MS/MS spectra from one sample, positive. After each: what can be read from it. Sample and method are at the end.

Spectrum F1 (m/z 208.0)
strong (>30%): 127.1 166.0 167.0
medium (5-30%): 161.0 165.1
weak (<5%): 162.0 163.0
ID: Likely inorganic or metal-containing ion. Confidence 0.80. tR 24.0 min.

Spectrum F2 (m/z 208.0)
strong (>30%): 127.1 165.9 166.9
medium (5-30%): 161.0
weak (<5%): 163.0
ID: Likely inorganic or metal-containing ion. A better scan would help confirm this. Confidence 0.78. tR 24.1 min.

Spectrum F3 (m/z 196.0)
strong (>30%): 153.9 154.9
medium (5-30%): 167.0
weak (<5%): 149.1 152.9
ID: Likely inorganic or metal-containing ion. A better scan would help confirm this. Confidence 0.78. tR 24.1 min.

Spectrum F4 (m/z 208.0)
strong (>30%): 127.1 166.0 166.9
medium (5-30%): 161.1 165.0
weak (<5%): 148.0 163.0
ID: Likely inorganic or metal-containing ion. A better scan would help confirm this. Confidence 0.78. tR 24.1 min.

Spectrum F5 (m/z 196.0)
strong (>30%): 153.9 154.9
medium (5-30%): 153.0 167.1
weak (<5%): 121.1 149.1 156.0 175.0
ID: Likely inorganic or metal-containing ion. A better scan would help confirm this. Confidence 0.78. tR 24.1 min.

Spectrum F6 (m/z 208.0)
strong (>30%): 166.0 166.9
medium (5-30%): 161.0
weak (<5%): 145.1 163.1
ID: Likely inorganic or metal-containing ion. Confidence 0.80. tR 24.1 min.

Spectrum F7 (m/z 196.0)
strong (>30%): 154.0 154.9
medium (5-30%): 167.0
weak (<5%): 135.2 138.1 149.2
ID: Likely inorganic or metal-containing ion. A better scan would help confirm this. Confidence 0.78. tR 24.1 min.

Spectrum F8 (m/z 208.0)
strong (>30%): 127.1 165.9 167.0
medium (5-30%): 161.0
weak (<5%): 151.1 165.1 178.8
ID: Likely inorganic or metal-containing ion. A better scan would help confirm this. Confidence 0.78. tR 24.1 min.

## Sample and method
Organism: Thalassiosira pseudonana
MS platform: Thermo Scientific LTQ FT Ultra
Study design: The study characterizes dissolved organic matter produced by the diatom Thalassiosira pseudonana using untargeted metabolomics. It profiles both intracellular (endo) and extracellular (exo) metabolites.
Extract: 90:10 water:acetonitrile
Method: reverse phase LC, LTQ FT Ultra, ESI positive
Study: MetaboLights MTBLS144 - GNPS Dissolved organic matter produced by Thalassiosira pseudonana
Keywords: Thalassiosira pseudonana
Accession: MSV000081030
